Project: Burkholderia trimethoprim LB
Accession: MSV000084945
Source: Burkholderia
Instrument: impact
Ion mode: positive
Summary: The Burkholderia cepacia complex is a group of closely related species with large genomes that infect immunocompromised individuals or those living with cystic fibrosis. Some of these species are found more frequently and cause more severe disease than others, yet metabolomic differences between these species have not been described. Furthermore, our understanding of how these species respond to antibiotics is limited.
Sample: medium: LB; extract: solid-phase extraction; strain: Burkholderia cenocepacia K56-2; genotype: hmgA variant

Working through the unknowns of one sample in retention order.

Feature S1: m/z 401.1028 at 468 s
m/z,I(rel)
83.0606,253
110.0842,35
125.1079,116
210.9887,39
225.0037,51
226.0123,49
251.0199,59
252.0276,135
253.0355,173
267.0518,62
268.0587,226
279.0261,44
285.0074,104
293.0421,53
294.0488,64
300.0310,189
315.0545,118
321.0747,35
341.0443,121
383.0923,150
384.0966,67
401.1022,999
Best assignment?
Reads as metal adduct ion.

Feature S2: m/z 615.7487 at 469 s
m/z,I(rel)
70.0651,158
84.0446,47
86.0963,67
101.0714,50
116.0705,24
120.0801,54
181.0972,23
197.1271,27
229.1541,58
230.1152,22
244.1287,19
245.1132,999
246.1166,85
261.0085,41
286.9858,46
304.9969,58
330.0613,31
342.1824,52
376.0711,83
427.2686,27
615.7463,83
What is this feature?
Fragments with one fitting formula: 120.0801 C8H10N+, 86.0963 C5H12N+, 70.0651 C4H8N+. Commonly read as 70.0651 (proline immonium), though other structures fit. No confident formula. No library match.

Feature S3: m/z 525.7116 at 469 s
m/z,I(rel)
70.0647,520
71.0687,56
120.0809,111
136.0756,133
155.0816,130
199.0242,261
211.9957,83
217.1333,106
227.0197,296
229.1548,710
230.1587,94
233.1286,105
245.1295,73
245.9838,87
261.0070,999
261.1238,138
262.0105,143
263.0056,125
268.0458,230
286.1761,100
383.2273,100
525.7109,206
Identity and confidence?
Fragments with one fitting formula: 155.0816 C7H11N2O2+, 136.0756 C8H10NO+, 120.0809 C8H10N+, 70.0647 C4H8N+. Commonly read as 70.0647 (proline immonium), though other structures fit. No confident formula. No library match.

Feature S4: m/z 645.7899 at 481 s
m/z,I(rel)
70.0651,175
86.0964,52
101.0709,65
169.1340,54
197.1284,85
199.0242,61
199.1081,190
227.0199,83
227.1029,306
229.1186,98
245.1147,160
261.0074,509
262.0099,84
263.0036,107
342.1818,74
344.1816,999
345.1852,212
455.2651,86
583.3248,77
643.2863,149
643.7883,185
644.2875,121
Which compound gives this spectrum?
Fragments with one fitting formula: 101.0709 C4H9N2O+, 86.0964 C5H12N+, 70.0651 C4H8N+. Commonly read as 70.0651 (proline immonium), though other structures fit. No confident formula. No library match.

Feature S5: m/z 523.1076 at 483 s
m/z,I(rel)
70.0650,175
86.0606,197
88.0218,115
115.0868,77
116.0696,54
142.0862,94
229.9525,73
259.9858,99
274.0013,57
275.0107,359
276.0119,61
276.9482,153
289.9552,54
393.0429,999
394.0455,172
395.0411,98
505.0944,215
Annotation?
Fragments with one fitting formula: 142.0862 C7H12NO2+, 115.0868 C5H11N2O+, 70.0650 C4H8N+. Commonly read as 70.0650 (proline immonium), though other structures fit. No confident formula. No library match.

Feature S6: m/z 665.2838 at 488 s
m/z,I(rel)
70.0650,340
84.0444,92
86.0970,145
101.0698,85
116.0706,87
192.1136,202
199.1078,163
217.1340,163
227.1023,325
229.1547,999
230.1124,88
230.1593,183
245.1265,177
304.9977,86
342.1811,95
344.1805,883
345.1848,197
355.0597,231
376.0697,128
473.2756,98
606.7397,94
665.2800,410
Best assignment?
Fragments with one fitting formula: 116.0706 C5H10NO2+, 84.0444 C4H6NO+, 70.0650 C4H8N+. Commonly read as 70.0650 (proline immonium), though other structures fit. No confident formula. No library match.

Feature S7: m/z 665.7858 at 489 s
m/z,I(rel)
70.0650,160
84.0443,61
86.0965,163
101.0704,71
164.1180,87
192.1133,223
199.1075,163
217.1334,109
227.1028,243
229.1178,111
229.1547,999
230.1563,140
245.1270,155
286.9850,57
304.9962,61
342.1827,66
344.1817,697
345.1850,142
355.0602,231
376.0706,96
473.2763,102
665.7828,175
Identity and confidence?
Fragments with one fitting formula: 164.1180 C9H14N3+, 101.0704 C4H9N2O+, 86.0965 C5H12N+, 84.0443 C4H6NO+, 70.0650 C4H8N+. Commonly read as 86.0965 (leucine or isoleucine immonium), 70.0650 (proline immonium), though other structures fit. No confident formula. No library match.

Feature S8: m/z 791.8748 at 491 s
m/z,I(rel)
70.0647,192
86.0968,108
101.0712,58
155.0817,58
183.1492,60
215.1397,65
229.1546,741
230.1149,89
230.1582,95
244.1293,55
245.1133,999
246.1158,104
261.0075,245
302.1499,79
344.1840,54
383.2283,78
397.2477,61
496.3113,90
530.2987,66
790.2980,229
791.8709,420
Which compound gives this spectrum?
Fragments with one fitting formula: 155.0817 C7H11N2O2+, 101.0712 C4H9N2O+, 86.0968 C5H12N+, 70.0647 C4H8N+. Commonly read as 70.0647 (proline immonium), though other structures fit. No confident formula. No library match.

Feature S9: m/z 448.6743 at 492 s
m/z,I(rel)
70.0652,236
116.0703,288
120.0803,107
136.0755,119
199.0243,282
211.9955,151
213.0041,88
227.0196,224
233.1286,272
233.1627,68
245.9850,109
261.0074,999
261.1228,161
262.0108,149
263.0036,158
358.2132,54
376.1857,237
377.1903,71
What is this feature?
Fragments with one fitting formula: 136.0755 C8H10NO+, 120.0803 C8H10N+, 116.0703 C5H10NO2+, 70.0652 C4H8N+. Commonly read as 70.0652 (proline immonium), though other structures fit. No confident formula. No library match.

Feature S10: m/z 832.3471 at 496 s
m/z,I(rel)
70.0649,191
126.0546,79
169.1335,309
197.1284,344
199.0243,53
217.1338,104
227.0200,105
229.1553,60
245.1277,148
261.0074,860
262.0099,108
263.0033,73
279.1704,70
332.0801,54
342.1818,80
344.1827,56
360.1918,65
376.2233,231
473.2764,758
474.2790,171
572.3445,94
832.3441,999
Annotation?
Fragments with one fitting formula: 169.1335 C9H17N2O+, 126.0546 C6H8NO2+, 70.0649 C4H8N+. Commonly read as 70.0649 (proline immonium), though other structures fit. No confident formula. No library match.

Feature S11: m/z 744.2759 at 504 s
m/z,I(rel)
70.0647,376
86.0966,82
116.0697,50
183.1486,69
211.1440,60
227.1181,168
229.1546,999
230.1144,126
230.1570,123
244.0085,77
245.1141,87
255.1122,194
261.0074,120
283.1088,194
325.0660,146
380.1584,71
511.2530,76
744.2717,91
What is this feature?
Fragments with one fitting formula: 86.0966 C5H12N+, 70.0647 C4H8N+. Commonly read as 70.0647 (proline immonium), though other structures fit. No confident formula. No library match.

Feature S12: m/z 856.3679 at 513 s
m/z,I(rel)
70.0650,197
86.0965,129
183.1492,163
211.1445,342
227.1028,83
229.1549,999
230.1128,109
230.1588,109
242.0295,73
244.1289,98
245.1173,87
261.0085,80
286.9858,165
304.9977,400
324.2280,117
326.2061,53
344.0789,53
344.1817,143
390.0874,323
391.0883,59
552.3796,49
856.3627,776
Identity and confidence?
Fragments with one fitting formula: 86.0965 C5H12N+, 70.0650 C4H8N+. Commonly read as 70.0650 (proline immonium), though other structures fit. No confident formula. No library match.

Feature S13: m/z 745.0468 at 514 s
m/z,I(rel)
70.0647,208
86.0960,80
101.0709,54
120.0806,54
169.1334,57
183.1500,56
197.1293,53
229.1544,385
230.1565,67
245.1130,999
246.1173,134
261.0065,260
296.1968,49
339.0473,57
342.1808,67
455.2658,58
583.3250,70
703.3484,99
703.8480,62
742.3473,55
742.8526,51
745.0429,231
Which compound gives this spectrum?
Fragments with one fitting formula: 169.1334 C9H17N2O+, 120.0806 C8H10N+, 101.0709 C4H9N2O+, 86.0960 C5H12N+, 70.0647 C4H8N+. Commonly read as 70.0647 (proline immonium), though other structures fit. No confident formula. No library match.

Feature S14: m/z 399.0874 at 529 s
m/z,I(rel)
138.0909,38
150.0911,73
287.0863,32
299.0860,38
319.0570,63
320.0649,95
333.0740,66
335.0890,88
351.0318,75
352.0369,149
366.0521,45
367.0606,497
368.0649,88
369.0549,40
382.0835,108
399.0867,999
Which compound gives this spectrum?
Precursor loses CH4O to 367.0606. Fragments with one fitting formula: 150.0911 C9H12NO+, 138.0909 C8H12NO+. No confident formula. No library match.

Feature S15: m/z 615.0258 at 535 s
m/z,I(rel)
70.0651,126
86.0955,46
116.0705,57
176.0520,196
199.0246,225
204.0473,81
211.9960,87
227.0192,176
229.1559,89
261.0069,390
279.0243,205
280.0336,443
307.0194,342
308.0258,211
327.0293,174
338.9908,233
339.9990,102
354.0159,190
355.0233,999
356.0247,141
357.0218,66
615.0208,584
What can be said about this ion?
Fragments with one fitting formula: 116.0705 C5H10NO2+, 70.0651 C4H8N+. No confident formula. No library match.

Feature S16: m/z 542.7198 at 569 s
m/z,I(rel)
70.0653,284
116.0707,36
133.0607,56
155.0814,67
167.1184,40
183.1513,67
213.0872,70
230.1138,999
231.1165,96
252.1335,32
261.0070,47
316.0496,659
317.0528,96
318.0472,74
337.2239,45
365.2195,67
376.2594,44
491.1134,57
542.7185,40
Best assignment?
Fragments with one fitting formula: 155.0814 C7H11N2O2+, 70.0653 C4H8N+. Commonly read as 70.0653 (proline immonium), though other structures fit. No confident formula. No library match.

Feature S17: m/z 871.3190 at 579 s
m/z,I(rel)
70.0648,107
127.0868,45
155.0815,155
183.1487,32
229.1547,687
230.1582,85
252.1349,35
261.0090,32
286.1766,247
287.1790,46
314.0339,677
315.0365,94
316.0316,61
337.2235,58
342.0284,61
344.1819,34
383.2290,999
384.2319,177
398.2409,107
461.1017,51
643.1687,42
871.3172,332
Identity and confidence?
Fragments with one fitting formula: 155.0815 C7H11N2O2+, 70.0648 C4H8N+. No confident formula. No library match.

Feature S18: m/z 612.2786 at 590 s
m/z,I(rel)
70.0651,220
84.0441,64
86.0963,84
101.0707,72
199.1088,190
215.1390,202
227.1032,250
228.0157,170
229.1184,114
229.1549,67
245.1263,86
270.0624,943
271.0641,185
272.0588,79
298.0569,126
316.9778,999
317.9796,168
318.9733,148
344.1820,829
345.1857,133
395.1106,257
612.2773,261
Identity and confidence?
Fragments with one fitting formula: 101.0707 C4H9N2O+, 86.0963 C5H12N+, 84.0441 C4H6NO+, 70.0651 C4H8N+. Commonly read as 70.0651 (proline immonium), though other structures fit. No confident formula. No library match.

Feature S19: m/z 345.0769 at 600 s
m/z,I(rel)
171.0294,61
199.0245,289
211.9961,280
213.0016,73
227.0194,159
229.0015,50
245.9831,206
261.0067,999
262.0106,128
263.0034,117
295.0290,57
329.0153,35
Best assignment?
No confident formula. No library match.

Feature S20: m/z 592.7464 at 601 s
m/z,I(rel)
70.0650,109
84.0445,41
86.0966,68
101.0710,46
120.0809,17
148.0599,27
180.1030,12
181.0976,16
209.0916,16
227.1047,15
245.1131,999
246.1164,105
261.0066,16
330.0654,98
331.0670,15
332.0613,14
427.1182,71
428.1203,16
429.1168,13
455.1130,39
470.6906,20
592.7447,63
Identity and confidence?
Fragments with one fitting formula: 86.0966 C5H12N+, 70.0650 C4H8N+. No confident formula. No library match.

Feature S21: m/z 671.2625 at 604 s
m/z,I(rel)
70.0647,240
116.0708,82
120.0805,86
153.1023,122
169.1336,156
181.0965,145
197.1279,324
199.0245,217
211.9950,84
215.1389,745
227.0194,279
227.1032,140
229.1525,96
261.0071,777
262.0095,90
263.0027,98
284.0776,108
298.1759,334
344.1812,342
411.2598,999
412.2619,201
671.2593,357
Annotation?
Fragments with one fitting formula: 169.1336 C9H17N2O+, 153.1023 C8H13N2O+, 120.0805 C8H10N+, 116.0708 C5H10NO2+, 70.0647 C4H8N+. Commonly read as 70.0647 (proline immonium), though other structures fit. No confident formula. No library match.

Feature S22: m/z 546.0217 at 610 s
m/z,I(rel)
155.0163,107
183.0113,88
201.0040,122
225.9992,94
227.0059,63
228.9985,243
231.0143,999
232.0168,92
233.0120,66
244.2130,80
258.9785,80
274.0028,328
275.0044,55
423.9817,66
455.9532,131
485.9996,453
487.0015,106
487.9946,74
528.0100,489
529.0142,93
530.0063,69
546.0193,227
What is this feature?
Precursor loses H2O to 528.0100, C2H4O2 to 485.9996. No confident formula. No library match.
